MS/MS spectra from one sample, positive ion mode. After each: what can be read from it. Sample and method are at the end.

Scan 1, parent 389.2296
peak_list = [(83.0489, 4.7, "C5H7O+"), (91.0540, 2.2, "C7H7+"), (126.0215, 1.9), (139.0751, 1.7), (184.0727, 4.7), (261.1454, 54.6, "C14H22NaO3+"), (262.1487, 1.9), (389.2290, 100.0, "C21H34NaO5+ precursor")]
ID: Tentative composition C21H34NaO5+. Estimated probability 0.69. Eluted at 6.5 min.

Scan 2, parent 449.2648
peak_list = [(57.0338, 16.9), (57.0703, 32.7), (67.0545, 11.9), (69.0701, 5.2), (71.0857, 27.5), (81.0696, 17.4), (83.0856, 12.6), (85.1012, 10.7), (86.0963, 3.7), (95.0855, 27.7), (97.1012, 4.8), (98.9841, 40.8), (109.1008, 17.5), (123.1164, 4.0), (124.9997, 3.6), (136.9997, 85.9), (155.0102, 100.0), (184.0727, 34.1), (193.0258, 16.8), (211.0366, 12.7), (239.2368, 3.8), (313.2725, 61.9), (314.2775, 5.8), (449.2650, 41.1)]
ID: Low-mass fragments fit 109.1008 C8H13+, 95.0855 C7H11+, 85.1012 C6H13+, 83.0856 C6H11+, 81.0696 C6H9+, 71.0857 C5H11+, 69.0701 C5H9+, 67.0545 C5H7+, 57.0703 C4H9+, 57.0338 C3H5O+. Ranked ion formulas (unconfirmed): C22H42O7P+ (score 0.35, explains 97%). Eluted at 6.6 min.

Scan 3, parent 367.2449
peak_list = [(67.0546, 11.1, "C5H7+"), (71.0857, 51.7, "C5H11+"), (79.0544, 11.3, "C6H7+"), (81.0700, 12.1, "C6H9+"), (83.0856, 11.9, "C6H11+"), (93.0699, 13.9, "C7H9+"), (97.0644, 13.7, "C6H9O+"), (99.0802, 39.2, "C6H11O+"), (100.1119, 41.4), (107.0490, 31.9, "C7H7O+"), (107.0856, 12.2, "C8H11+"), (119.0855, 10.3, "C9H11+"), (121.1013, 10.1, "C9H13+"), (135.1171, 9.1, "C10H15+"), (142.1229, 11.3), (145.1011, 11.2, "C11H13+"), (163.1112, 24.7, "C11H15O+"), (165.1265, 13.3, "C11H17O+"), (167.1067, 12.2, "C10H15O2+"), (173.0962, 14.9, "C12H13O+"), (191.1066, 11.8, "C12H15O2+"), (201.1266, 29.6, "C14H17O+"), (219.1380, 29.9, "C14H19O2+"), (299.1993, 20.2, "C20H27O2+ loss of CH8O3"), (308.2569, 23.2), (317.2110, 41.6, "C20H29O3+ loss of CH6O2"), (349.2394, 16.1), (367.2466, 100.0, "C21H35O5+ precursor")]
ID: Tentative composition C21H35O5+. Estimated probability 0.75. Eluted at 6.5 min.

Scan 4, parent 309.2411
peak_list = [(55.0546, 11.0, "C4H7+"), (67.0544, 23.4, "C5H7+"), (69.0700, 20.5, "C5H9+"), (71.0857, 14.5, "C5H11+"), (79.0542, 18.2, "C6H7+"), (81.0699, 31.6, "C6H9+"), (83.0855, 10.9, "C6H11+"), (91.0541, 11.0, "C7H7+"), (93.0697, 34.3, "C7H9+"), (95.0489, 20.4, "C6H7O+"), (95.0854, 23.1, "C7H11+"), (97.1010, 11.0, "C7H13+"), (99.0803, 12.2, "C6H11O+"), (105.0697, 13.5, "C8H9+"), (107.0853, 23.0, "C8H11+"), (109.1010, 15.6, "C8H13+"), (119.0853, 13.1, "C9H11+"), (121.1009, 17.9, "C9H13+"), (133.1008, 19.7, "C10H13+"), (135.1165, 15.5, "C10H15+"), (139.1113, 12.6, "C9H15O+"), (147.1164, 16.1, "C11H15+"), (149.1323, 9.6, "C11H17+"), (151.1115, 15.6, "C10H15O+"), (161.1321, 11.6, "C12H17+"), (165.1270, 11.1, "C11H17O+"), (277.2154, 100.0, "C18H29O2+ loss of CH4O"), (309.2426, 28.4, "C19H33O3+ precursor")]
ID: Likely the lipid FA 18:3;O methyl ester (C19H32O3, [M+H]+). Estimated probability 0.74. Eluted at 6.5 min.

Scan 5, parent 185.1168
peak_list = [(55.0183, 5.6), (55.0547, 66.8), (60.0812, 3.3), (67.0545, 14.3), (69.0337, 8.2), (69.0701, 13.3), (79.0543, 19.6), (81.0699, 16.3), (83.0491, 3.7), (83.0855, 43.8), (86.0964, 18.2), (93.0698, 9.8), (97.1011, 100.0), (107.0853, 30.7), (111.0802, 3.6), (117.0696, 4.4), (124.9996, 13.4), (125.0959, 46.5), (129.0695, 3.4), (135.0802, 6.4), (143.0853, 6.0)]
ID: Precursor loses C2H4O2 to 125.0959. Low-mass fragments fit 125.0959 C8H13O+, 107.0853 C8H11+, 97.1011 C7H13+, 93.0698 C7H9+, 83.0855 C6H11+, 81.0699 C6H9+, 79.0543 C6H7+, 69.0701 C5H9+, 69.0337 C4H5O+, 67.0545 C5H7+, 55.0547 C4H7+, 55.0183 C3H3O+. Eluted at 6.5 min.

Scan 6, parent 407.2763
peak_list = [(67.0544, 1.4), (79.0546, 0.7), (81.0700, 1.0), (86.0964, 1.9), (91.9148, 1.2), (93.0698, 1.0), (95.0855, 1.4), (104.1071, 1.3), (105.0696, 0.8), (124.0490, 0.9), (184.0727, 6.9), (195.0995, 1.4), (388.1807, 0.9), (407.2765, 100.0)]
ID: Low-mass fragments fit 105.0696 C8H9+, 104.1071 C5H14NO+, 95.0855 C7H11+, 93.0698 C7H9+, 86.0964 C5H12N+, 81.0700 C6H9+, 79.0546 C6H7+, 67.0544 C5H7+. Commonly read as 104.1071 (choline), though other structures fit. Eluted at 6.3 min.

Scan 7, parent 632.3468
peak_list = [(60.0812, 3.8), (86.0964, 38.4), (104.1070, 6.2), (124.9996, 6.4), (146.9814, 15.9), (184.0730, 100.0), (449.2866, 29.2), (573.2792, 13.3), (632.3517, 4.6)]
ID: Low-mass fragments fit 104.1070 C5H14NO+, 86.0964 C5H12N+. Eluted at 6.4 min.

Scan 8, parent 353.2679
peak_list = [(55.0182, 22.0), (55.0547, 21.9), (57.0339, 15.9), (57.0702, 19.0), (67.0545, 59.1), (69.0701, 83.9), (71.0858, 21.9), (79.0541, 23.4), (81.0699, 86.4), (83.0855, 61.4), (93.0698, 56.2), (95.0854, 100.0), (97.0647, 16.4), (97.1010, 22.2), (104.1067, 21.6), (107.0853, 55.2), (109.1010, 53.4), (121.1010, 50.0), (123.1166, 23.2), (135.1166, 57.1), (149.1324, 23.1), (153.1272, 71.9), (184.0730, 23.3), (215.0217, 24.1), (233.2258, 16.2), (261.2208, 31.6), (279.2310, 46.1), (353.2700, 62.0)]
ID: Low-mass fragments fit 153.1272 C10H17O+, 149.1324 C11H17+, 135.1166 C10H15+, 123.1166 C9H15+, 121.1010 C9H13+, 109.1010 C8H13+, 107.0853 C8H11+, 104.1067 C5H14NO+, 97.1010 C7H13+, 97.0647 C6H9O+, 95.0854 C7H11+, 93.0698 C7H9+, 83.0855 C6H11+, 81.0699 C6H9+, 79.0541 C6H7+, 71.0858 C5H11+, 69.0701 C5H9+, 67.0545 C5H7+, 57.0702 C4H9+, 57.0339 C3H5O+, 55.0547 C4H7+, 55.0182 C3H3O+. Commonly read as 104.1067 (choline), though other structures fit. Eluted at 6.5 min.

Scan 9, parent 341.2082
peak_list = [(55.0546, 9.5, "C4H7+"), (62.9821, 15.0), (67.0544, 12.5, "C5H7+"), (69.0701, 17.7, "C5H9+"), (81.0698, 18.1, "C6H9+"), (83.0855, 10.5, "C6H11+"), (91.0542, 9.9, "C7H7+"), (93.0698, 10.1, "C7H9+"), (95.0854, 17.1, "C7H11+"), (105.0698, 9.5, "C8H9+"), (107.0854, 8.9, "C8H11+"), (117.0696, 13.8, "C9H9+"), (119.0853, 11.4, "C9H11+"), (121.1007, 10.8, "C9H13+"), (129.0697, 13.1, "C10H9+"), (131.0853, 10.3, "C10H11+"), (143.0856, 15.1, "C11H11+"), (157.1010, 12.3, "C12H13+"), (159.1173, 8.0, "C12H15+"), (169.1007, 12.5, "C13H13+"), (171.1165, 13.6, "C13H15+"), (185.1325, 10.5, "C14H17+"), (199.1481, 8.6, "C15H19+"), (209.1319, 8.6), (211.1470, 8.2, "C16H19+"), (309.2195, 8.2), (323.1985, 31.2, "C20H28NaO2+ loss of H2O"), (341.2073, 100.0, "C20H30NaO3+ precursor")]
ID: Tentative composition C20H30NaO3+. Estimated probability 0.55. Eluted at 6.3 min.

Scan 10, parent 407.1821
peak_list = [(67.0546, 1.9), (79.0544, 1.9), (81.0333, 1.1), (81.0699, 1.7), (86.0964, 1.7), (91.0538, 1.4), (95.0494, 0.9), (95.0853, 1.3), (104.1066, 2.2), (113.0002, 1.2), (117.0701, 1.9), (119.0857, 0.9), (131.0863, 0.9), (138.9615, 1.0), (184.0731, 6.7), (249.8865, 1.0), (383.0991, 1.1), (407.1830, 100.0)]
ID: Low-mass fragments fit 119.0857 C9H11+, 117.0701 C9H9+, 104.1066 C5H14NO+, 95.0853 C7H11+, 95.0494 C6H7O+, 91.0538 C7H7+, 86.0964 C5H12N+, 81.0699 C6H9+, 81.0333 C5H5O+, 79.0544 C6H7+, 67.0546 C5H7+. Commonly read as 104.1066 (choline), 91.0538 (benzyl or tropylium), though other structures fit. Eluted at 6.3 min.

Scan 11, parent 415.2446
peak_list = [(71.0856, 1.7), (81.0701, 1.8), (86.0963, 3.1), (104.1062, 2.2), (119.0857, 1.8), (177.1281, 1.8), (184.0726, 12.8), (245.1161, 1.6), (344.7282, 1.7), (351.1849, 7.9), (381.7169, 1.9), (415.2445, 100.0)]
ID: Low-mass fragments fit 119.0857 C9H11+, 104.1062 C5H14NO+, 86.0963 C5H12N+, 81.0701 C6H9+, 71.0856 C5H11+. Commonly read as 104.1062 (choline), though other structures fit. Eluted at 6.5 min.

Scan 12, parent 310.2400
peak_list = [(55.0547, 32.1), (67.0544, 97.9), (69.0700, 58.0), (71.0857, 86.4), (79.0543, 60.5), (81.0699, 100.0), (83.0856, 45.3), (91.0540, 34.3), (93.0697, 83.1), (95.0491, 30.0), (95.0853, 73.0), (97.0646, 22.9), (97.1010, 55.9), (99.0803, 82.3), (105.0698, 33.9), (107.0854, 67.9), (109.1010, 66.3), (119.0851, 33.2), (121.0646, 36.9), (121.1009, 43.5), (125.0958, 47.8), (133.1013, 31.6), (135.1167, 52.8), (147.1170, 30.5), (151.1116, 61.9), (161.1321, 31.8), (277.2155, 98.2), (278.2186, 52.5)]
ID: Low-mass fragments fit 109.1010 C8H13+, 107.0854 C8H11+, 105.0698 C8H9+, 99.0803 C6H11O+, 97.1010 C7H13+, 97.0646 C6H9O+, 95.0853 C7H11+, 95.0491 C6H7O+, 93.0697 C7H9+, 91.0540 C7H7+, 83.0856 C6H11+, 81.0699 C6H9+, 79.0543 C6H7+, 71.0857 C5H11+, 69.0700 C5H9+, 67.0544 C5H7+, 55.0547 C4H7+. Commonly read as 91.0540 (benzyl or tropylium), though other structures fit. Eluted at 6.3 min.

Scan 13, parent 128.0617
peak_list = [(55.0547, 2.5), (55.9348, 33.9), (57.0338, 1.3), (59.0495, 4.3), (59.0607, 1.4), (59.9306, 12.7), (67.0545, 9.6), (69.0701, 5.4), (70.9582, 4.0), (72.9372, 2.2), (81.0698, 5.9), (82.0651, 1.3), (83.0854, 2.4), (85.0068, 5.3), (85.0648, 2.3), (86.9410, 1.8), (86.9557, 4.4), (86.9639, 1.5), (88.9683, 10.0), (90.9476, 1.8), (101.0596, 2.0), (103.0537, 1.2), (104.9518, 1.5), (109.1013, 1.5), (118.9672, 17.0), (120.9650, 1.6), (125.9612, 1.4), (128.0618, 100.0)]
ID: Reads as inorganic or metal-containing ion. A better scan would help confirm this. Estimated probability 0.78. Eluted at 6.6 min.

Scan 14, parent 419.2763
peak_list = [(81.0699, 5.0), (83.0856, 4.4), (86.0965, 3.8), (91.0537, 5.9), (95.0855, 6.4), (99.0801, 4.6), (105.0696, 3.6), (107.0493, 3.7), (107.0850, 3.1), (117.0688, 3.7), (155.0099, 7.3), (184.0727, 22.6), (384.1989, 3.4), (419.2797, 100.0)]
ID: Low-mass fragments fit 107.0850 C8H11+, 107.0493 C7H7O+, 105.0696 C8H9+, 99.0801 C6H11O+, 95.0855 C7H11+, 91.0537 C7H7+, 86.0965 C5H12N+, 83.0856 C6H11+, 81.0699 C6H9+. Commonly read as 91.0537 (benzyl or tropylium), though other structures fit. Eluted at 6.3 min.

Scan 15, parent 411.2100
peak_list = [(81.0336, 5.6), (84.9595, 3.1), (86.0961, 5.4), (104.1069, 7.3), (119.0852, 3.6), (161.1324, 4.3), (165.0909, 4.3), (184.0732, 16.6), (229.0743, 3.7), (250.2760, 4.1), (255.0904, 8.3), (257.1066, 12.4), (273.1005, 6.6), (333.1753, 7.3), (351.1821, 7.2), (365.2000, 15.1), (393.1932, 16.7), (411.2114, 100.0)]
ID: Low-mass fragments fit 161.1324 C12H17+, 119.0852 C9H11+, 104.1069 C5H14NO+, 86.0961 C5H12N+, 81.0336 C5H5O+. Commonly read as 104.1069 (choline), though other structures fit. Eluted at 6.4 min.

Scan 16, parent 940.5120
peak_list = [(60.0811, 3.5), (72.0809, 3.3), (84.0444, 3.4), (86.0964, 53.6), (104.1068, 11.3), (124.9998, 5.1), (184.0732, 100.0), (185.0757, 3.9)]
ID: Low-mass fragments fit 104.1068 C5H14NO+, 86.0964 C5H12N+. Eluted at 6.3 min.

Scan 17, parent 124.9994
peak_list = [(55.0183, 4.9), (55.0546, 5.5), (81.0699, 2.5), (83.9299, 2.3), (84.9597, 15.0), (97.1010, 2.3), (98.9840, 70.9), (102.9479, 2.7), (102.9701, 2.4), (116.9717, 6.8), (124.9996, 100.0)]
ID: Reads as inorganic or metal-containing ion. Estimated probability 0.80. Eluted at 6.2 min.

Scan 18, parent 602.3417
peak_list = [(57.0703, 3.9), (71.0730, 4.8), (71.0859, 5.5, "C5H11+"), (85.0283, 25.2, "C4H5O2+"), (86.0964, 77.3, "C5H12N+"), (95.0854, 9.0, "C7H11+"), (104.1068, 5.2, "C5H14NO+"), (146.9813, 65.0, "C2H5NaO4P+"), (155.0105, 3.3), (184.0729, 9.0), (397.2951, 11.1, "C23H41O5+"), (419.2760, 100.0, "C23H40NaO5+"), (420.2797, 12.5), (441.2341, 10.1), (543.2648, 37.6), (602.3389, 4.6, "C28H54NNaO9P+ precursor")]
ID: Tentatively the lipid PC 20:1;O (C28H54NO9P, [M+Na]+). Estimated probability 0.69. Eluted at 6.4 min.

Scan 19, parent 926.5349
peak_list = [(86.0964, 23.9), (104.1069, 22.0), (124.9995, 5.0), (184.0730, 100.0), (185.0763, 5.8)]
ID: Low-mass fragments fit 104.1069 C5H14NO+, 86.0964 C5H12N+. Commonly read as 104.1069 (choline), though other structures fit. Eluted at 6.2 min.

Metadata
Source: Mus musculus
Mass spectrometer: Q Exactive
Preparation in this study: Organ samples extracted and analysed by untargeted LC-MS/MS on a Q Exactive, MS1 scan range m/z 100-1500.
Material: heart
Sex: female
Study: ABX 3D Mouse Plates 22-28
Repository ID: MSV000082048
